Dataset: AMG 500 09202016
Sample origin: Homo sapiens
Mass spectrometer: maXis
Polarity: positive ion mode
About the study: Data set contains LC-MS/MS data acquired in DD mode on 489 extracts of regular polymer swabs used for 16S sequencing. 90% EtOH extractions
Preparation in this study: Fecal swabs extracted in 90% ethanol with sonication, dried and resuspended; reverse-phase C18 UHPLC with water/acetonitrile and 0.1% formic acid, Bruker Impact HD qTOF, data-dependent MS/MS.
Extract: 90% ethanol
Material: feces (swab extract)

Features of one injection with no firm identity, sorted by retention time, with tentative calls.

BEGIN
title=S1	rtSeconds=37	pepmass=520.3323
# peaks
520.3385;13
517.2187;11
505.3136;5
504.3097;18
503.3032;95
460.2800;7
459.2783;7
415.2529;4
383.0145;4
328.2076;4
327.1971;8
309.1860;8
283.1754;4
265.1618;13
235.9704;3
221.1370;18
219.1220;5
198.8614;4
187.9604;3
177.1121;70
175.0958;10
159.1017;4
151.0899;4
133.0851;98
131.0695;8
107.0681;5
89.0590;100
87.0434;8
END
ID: Likely undecaethylene glycol, OCCOCCOCCOCCOCCOCCOCCOCCOCCOCCOCCO (C22H46O12, [M+NH4]+). Likely class: Organooxygen compounds. (p = 0.83).
Structure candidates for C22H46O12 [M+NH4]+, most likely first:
undecaethylene glycol, OCCOCCOCCOCCOCCOCCOCCOCCOCCOCCOCCO (0.83)
something else (0.17)
Annotated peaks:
503.3032 C22H47O12+
459.2783 C20H43O11+ (piece *OCCOCCOCCOCCOCCOCCOCCOCCOCCOCCO)
415.2529 C18H39O10+ (piece *OCCOCCOCCOCCOCCOCCOCCOCCOCCO)
221.1370 C10H21O5+ (piece *CCOCCOCCOCCOCCO)
219.1220 C10H19O5+
177.1121 C8H17O4+ (piece *CCOCCOCCOCCO)
175.0958 C8H15O4+
133.0851 C6H13O3+ (piece *CCOCCOCCO)
131.0695 C6H11O3+
89.0590 C4H9O2+ (piece *CCOCCO)
87.0434 C4H7O2+

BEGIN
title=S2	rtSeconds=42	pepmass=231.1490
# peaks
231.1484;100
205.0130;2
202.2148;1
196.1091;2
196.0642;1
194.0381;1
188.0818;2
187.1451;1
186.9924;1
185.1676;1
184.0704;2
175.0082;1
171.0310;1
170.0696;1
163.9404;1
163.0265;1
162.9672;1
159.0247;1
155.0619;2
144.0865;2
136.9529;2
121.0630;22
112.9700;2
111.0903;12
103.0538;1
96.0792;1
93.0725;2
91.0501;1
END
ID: Tentative composition C14H19N2O+. The call may need more than this one scan.

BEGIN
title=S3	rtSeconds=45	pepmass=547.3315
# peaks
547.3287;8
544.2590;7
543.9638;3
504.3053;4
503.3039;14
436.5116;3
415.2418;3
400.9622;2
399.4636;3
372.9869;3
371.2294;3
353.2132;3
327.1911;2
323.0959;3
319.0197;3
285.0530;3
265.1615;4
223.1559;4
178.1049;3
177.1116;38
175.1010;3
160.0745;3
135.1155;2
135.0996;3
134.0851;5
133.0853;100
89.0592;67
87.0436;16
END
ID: [M+H]+ of C24H50O13; best candidate, uncertain: dodecaethylene glycol, OCCOCCOCCOCCOCCOCCOCCOCCOCCOCCOCCOCCO. Likely class: Organooxygen compounds. (p = 0.67).
Structure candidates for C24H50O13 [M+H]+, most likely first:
dodecaethylene glycol, OCCOCCOCCOCCOCCOCCOCCOCCOCCOCCOCCOCCO (0.67)
something else (0.33)
Annotated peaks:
547.3287 C24H51O13+ (precursor)
503.3039 C22H47O12+
177.1116 C8H17O4+
133.0853 C6H13O3+
89.0592 C4H9O2+
87.0436 C4H7O2+

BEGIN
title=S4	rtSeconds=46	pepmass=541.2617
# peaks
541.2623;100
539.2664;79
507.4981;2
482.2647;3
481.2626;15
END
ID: Tentative composition C22H46KO12+. Another ion of the same compound would help confirm this.

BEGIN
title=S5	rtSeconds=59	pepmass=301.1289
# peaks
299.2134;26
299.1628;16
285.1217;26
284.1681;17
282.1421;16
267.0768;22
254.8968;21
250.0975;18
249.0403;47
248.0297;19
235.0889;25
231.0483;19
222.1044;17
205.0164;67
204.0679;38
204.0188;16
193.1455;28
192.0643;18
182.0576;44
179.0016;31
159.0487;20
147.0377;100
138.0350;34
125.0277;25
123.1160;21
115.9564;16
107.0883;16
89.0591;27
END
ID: Low-mass fragments fit 123.1160 C9H15+, 89.0591 C4H9O2+. Often a marker: 89.0591 (polyethylene glycol unit); isomers are possible. No formula scored well. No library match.

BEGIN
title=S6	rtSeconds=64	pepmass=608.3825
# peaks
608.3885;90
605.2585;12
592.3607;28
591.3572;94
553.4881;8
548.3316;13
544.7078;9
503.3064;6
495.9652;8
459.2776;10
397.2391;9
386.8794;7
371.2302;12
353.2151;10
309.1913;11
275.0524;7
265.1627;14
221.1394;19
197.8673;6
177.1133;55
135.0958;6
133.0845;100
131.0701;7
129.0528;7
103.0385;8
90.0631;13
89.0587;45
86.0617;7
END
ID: Low-mass fragments fit 131.0701 C6H11O3+, 103.0385 C4H7O3+. No formula scored well. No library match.

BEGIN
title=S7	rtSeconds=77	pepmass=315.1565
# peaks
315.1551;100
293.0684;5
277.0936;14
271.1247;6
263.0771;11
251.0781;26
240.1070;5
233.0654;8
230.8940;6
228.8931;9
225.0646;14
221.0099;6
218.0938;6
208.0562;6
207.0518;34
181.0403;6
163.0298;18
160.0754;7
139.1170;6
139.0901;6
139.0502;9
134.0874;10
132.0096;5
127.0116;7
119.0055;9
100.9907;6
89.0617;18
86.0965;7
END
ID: Low-mass fragments fit 139.0502 C6H7N2O2+, 86.0965 C5H12N+. Often a marker: 86.0965 (leucine or isoleucine immonium); isomers are possible. No formula scored well. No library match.

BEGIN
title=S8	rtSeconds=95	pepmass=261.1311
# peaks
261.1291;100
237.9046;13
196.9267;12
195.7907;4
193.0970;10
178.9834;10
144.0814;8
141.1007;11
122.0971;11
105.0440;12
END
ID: Ion formula C10H22NaO6+; adduct and structure open. Another ion of the same compound would help confirm this.

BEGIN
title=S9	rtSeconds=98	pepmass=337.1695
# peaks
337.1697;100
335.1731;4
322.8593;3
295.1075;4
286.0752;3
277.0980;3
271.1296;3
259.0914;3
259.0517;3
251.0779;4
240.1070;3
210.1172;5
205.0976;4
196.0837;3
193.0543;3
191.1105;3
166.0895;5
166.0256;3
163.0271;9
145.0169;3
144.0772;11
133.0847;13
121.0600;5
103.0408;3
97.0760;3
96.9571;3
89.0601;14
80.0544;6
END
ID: Losses from the precursor: C6H10O4 to 191.1105. Low-mass fragments fit 97.0760 C5H9N2+. No formula scored well. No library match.

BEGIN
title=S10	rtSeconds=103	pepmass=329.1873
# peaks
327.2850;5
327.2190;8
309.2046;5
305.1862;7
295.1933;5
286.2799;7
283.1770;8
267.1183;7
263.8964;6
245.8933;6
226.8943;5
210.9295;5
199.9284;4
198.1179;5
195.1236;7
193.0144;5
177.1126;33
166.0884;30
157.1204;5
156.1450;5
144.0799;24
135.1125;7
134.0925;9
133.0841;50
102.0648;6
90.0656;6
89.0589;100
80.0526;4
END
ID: Low-mass fragments fit 135.1125 C5H15N2O2+, 89.0589 C4H9O2+. Often a marker: 89.0589 (polyethylene glycol unit); isomers are possible. No formula scored well. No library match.

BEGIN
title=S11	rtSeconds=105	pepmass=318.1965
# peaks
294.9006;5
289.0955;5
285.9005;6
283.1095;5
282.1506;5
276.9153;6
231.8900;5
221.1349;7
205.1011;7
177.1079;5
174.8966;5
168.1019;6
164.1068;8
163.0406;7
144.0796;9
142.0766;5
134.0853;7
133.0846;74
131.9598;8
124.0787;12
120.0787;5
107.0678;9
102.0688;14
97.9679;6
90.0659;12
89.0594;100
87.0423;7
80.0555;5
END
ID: Low-mass fragments fit 89.0594 C4H9O2+. Often a marker: 89.0594 (polyethylene glycol unit); isomers are possible. No formula scored well. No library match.

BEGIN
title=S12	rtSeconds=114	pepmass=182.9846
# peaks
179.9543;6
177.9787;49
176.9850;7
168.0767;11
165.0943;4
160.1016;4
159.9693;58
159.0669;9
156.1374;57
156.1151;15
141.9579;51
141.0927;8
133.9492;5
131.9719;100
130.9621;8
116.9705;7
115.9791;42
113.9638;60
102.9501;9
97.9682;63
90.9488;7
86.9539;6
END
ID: Reads as inorganic or metal-containing ion. (p = 0.80)

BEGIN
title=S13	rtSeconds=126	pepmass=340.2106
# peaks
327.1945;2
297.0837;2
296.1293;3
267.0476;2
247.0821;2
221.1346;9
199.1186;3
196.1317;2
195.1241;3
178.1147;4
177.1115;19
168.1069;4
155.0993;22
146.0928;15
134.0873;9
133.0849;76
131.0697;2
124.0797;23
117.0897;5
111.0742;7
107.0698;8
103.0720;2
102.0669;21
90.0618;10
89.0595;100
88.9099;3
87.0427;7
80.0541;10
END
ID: Tentative composition C18H30NO5+. This scan alone may not settle the call. (p = 0.82).
Annotated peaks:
117.0897 C6H13O2+
107.0698 C4H11O3+
87.0427 C4H7O2+

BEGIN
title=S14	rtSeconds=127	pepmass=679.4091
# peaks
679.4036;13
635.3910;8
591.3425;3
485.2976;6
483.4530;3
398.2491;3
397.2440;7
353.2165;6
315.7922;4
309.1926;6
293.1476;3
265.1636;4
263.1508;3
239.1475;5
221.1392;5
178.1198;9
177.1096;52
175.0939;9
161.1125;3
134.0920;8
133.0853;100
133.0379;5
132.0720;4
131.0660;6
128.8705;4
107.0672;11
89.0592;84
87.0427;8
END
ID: Likely HO-PEG15-OH, OCCOCCOCCOCCOCCOCCOCCOCCOCCOCCOCCOCCOCCOCCOCCO (C30H62O16, [M+H]+). Likely class: Organooxygen compounds. This scan alone may not settle the call. (p = 0.79).
Structure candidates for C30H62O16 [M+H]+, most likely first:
HO-PEG15-OH, OCCOCCOCCOCCOCCOCCOCCOCCOCCOCCOCCOCCOCCOCCOCCO (0.79)
something else (0.21)
Annotated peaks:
679.4036 C30H63O16+ (precursor)
353.2165 C16H33O8+ (piece *CCOCCOCCOCCOCCOCCOCCOCCO)
265.1636 C12H25O6+ (piece *CCOCCOCCOCCOCCOCCO)
239.1475 C10H23O6+ (piece *OCCOCCOCCOCCOCCO)
133.0853 C6H13O3+ (piece *CCOCCOCCO)
89.0592 C4H9O2+ (piece *CCOCCO)
87.0427 C4H7O2+

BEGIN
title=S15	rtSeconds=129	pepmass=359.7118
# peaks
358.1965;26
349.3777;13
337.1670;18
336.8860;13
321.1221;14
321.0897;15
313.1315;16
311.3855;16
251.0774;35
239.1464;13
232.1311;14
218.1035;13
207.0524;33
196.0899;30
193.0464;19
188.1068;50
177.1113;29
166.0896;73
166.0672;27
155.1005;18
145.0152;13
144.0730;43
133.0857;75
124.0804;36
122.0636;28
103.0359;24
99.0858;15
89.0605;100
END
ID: Low-mass fragments fit 133.0857 C6H13O3+. Often a marker: 133.0857 (polyethylene glycol unit); isomers are possible. No formula scored well. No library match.

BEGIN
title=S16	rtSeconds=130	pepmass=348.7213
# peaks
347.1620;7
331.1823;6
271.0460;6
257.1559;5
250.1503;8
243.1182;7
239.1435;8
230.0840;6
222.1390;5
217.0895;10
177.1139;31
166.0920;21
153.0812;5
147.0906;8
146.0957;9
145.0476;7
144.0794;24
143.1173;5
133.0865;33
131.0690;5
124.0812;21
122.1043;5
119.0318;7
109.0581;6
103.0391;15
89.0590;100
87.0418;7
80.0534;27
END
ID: Low-mass fragments fit 147.0906 C9H11N2+, 146.0957 C10H12N+, 103.0391 C4H7O3+, 89.0590 C4H9O2+. Often a marker: 89.0590 (polyethylene glycol unit); isomers are possible. No formula scored well. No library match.

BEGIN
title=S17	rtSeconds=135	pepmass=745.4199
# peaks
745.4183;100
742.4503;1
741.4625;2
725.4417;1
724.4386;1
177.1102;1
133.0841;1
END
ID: Tentative composition C32H66NaO17+. Another ion of the same compound would help confirm this.

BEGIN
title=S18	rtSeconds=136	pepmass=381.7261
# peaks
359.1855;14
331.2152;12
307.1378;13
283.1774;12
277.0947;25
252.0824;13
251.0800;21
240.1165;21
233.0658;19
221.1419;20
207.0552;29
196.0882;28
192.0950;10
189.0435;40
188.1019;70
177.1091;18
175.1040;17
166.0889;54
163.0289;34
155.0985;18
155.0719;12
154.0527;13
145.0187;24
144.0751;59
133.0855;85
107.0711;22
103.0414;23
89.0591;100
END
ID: Low-mass fragments fit 133.0855 C6H13O3+, 89.0591 C4H9O2+. Often a marker: 133.0855 (polyethylene glycol unit), 89.0591 (polyethylene glycol unit); isomers are possible. No formula scored well. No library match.

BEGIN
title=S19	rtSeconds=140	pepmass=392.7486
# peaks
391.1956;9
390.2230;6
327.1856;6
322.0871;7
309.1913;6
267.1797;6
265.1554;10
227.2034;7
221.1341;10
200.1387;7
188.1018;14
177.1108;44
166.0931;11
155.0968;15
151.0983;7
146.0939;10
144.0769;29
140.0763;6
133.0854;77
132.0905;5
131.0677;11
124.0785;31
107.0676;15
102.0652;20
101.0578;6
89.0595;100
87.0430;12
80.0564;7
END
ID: Low-mass fragments fit 133.0854 C6H13O3+, 102.0652 C3H8N3O+, 89.0595 C4H9O2+. Often a marker: 133.0854 (polyethylene glycol unit), 89.0595 (polyethylene glycol unit); isomers are possible. No formula scored well. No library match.
